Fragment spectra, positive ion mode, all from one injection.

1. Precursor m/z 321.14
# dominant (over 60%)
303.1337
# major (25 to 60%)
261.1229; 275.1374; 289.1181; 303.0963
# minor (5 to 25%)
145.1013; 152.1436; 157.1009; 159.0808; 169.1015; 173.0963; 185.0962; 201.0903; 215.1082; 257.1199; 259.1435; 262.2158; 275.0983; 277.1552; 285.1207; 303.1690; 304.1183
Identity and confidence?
Probably not a sample metabolite as such: calcium adduct ion, CaC11H27N3O3S+. Eluted at 3.0 min.

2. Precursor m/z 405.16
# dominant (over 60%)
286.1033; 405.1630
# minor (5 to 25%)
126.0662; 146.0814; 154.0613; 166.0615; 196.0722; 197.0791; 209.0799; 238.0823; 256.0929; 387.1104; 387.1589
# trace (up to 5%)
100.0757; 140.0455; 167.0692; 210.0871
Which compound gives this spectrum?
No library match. No formula scored well. Low-mass fragments fit 154.0613 C6H8N3O2+, 146.0814 C6H12NO3+, 126.0662 C5H8N3O+. Eluted at 3.0 min.

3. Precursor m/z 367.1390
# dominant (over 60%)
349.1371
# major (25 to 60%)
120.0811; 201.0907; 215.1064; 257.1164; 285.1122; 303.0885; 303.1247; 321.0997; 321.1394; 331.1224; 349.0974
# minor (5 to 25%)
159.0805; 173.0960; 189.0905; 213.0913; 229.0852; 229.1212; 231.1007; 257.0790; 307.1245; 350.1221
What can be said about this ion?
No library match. No formula scored well. Low-mass fragments fit 120.0811 C8H10N+. Eluted at 3.0 min.

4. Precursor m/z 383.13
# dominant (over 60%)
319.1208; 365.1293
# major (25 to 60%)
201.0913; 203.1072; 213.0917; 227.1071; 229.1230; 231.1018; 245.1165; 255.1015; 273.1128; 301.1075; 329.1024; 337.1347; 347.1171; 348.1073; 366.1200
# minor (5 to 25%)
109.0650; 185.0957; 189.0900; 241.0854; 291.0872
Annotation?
Probably not a sample metabolite as such: calcium adduct ion, CaC18H28O4Cl+. Eluted at 3.0 min.

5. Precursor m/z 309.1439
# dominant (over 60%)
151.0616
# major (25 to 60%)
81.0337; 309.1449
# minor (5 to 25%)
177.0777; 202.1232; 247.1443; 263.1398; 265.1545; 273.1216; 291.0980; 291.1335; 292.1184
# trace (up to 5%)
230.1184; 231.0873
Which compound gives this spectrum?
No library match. No formula scored well. Low-mass fragments fit 151.0616 C6H7N4O+, 81.0337 C5H5O+. Eluted at 3.1 min.

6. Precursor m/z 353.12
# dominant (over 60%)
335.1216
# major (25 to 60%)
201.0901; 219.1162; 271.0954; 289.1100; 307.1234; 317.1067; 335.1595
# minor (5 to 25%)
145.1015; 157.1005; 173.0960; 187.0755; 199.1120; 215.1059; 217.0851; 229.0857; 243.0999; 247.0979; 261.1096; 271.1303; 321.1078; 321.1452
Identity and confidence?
Probably not a sample metabolite as such: calcium adduct ion, CaC15H25N2O3S+. Eluted at 3.1 min.

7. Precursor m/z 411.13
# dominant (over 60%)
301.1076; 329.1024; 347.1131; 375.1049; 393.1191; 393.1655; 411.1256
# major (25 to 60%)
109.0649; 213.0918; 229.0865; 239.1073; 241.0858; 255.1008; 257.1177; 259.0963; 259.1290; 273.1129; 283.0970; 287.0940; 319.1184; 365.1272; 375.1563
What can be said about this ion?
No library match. No formula scored well. Low-mass fragments fit 109.0649 C7H9O+. Eluted at 3.1 min.

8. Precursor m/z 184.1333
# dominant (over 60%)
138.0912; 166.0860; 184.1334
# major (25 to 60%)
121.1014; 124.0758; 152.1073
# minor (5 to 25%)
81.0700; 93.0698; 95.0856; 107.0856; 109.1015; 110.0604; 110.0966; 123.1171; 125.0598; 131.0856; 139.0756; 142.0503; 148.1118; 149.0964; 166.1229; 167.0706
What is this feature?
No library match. No formula scored well. Low-mass fragments fit 166.1229 C10H16NO+, 152.1073 C9H14NO+, 138.0912 C8H12NO+, 124.0758 C7H10NO+, 121.1014 C9H13+, 95.0856 C7H11+, 93.0698 C7H9+, 81.0700 C6H9+. Eluted at 3.1 min.

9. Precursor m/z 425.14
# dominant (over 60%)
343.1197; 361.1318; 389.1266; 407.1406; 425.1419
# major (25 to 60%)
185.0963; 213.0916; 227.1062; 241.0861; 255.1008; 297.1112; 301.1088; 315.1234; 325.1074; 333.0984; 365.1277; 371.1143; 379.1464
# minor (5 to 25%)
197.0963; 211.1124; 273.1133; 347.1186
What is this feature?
Probably not a sample metabolite as such: calcium adduct ion, CaC15H31NO8S+. This scan alone may not settle the call. Eluted at 3.1 min.

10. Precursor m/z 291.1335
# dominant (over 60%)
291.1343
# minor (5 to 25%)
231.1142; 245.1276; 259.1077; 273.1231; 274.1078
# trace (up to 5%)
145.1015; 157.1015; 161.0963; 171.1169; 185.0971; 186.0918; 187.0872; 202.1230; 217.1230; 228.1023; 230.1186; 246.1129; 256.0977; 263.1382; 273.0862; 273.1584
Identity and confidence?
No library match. No formula scored well. Eluted at 3.1 min.

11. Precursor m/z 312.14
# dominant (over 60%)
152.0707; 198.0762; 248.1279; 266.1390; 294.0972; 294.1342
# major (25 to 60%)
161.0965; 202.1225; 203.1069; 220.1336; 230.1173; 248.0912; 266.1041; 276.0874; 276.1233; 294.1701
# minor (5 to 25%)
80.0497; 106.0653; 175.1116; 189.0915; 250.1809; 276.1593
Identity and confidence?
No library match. No formula scored well. Low-mass fragments fit 106.0653 C7H8N+, 80.0497 C5H6N+. Eluted at 3.1 min.

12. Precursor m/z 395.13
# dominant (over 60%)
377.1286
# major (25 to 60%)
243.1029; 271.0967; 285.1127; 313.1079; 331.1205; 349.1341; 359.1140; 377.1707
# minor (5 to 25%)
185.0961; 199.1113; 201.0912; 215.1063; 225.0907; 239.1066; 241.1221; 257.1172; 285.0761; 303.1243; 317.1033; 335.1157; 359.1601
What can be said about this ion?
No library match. No formula scored well. Eluted at 3.2 min.

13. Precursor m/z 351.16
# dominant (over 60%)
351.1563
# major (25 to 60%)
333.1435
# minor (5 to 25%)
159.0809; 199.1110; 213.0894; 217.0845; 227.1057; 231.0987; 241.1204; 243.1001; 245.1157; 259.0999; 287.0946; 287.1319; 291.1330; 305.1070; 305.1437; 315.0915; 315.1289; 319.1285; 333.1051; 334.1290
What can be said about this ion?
Probably not a sample metabolite as such: calcium adduct ion, CaC16H27N2O4+. Eluted at 3.2 min.

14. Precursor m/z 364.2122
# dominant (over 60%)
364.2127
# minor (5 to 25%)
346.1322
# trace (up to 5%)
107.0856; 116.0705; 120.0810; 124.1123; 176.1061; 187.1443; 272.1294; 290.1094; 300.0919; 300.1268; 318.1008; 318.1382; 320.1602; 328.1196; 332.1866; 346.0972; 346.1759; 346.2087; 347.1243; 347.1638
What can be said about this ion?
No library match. No formula scored well. Low-mass fragments fit 124.1123 C8H14N+, 120.0810 C8H10N+, 116.0705 C5H10NO2+, 107.0856 C8H11+. Eluted at 3.2 min.

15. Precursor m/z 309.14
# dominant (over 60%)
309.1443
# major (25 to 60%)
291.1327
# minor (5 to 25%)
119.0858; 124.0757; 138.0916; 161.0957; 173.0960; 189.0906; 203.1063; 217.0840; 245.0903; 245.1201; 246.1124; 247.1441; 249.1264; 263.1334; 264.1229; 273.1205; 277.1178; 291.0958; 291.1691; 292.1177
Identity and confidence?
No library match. No formula scored well. Low-mass fragments fit 138.0916 C8H12NO+, 124.0757 C7H10NO+, 119.0858 C9H11+. Eluted at 3.2 min.

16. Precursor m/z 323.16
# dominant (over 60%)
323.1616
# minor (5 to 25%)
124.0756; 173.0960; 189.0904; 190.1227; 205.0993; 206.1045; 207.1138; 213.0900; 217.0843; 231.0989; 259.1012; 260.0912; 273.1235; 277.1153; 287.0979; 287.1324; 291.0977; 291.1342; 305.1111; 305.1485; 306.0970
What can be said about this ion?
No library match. No formula scored well. Low-mass fragments fit 124.0756 C7H10NO+. Eluted at 3.2 min.

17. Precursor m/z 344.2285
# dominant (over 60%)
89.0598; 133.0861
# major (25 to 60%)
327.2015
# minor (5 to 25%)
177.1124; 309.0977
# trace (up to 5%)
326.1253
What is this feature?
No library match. No formula scored well. Low-mass fragments fit 89.0598 C4H9O2+. Eluted at 3.2 min.

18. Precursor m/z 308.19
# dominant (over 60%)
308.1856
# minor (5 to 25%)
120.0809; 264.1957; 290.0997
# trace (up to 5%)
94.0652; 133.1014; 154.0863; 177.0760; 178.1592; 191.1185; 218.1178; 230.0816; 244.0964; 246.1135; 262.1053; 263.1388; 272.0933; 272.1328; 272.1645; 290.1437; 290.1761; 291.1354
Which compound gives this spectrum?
Probably not a sample metabolite as such: calcium adduct ion, CaC16H30NO2+. Eluted at 3.2 min.

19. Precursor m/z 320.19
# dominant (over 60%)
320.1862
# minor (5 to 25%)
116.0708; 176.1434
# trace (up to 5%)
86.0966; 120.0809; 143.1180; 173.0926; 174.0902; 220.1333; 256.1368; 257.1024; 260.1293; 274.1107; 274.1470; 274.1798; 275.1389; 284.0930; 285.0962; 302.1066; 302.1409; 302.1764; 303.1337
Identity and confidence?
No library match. No formula scored well. Low-mass fragments fit 120.0809 C8H10N+, 116.0708 C5H10NO2+, 86.0966 C5H12N+. Eluted at 3.2 min.

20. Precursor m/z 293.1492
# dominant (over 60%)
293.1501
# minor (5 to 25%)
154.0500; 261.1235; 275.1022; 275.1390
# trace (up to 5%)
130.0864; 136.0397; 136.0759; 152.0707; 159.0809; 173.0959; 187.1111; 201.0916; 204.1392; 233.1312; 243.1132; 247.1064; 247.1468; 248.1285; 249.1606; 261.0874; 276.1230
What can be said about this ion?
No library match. No formula scored well. Low-mass fragments fit 154.0500 C7H8NO3+, 152.0707 C8H10NO2+, 136.0759 C8H10NO+, 130.0864 C6H12NO2+. Eluted at 3.3 min.

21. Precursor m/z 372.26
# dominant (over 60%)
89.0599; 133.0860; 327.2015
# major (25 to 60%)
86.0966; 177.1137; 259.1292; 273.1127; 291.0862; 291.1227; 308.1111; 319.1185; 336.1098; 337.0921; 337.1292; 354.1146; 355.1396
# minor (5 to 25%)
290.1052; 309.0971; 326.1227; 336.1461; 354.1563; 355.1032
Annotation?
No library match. No formula scored well. Low-mass fragments fit 89.0599 C4H9O2+, 86.0966 C5H12N+. Eluted at 3.3 min.

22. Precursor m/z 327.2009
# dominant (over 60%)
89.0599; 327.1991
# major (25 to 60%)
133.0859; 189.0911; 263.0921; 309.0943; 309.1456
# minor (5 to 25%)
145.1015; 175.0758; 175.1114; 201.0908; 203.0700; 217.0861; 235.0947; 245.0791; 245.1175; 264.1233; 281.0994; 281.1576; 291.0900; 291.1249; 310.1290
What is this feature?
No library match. No formula scored well. Low-mass fragments fit 89.0599 C4H9O2+. Eluted at 3.3 min.

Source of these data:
Source given for the study: environmental samples
MS platform: Q Exactive
Study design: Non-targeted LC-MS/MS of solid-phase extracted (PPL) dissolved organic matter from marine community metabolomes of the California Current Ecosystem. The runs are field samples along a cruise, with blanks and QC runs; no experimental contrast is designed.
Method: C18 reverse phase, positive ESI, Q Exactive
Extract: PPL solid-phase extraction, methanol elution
Material: seawater dissolved organic matter
Latitude and longitude as deposited: 34.85 N, 121.41 W
Study: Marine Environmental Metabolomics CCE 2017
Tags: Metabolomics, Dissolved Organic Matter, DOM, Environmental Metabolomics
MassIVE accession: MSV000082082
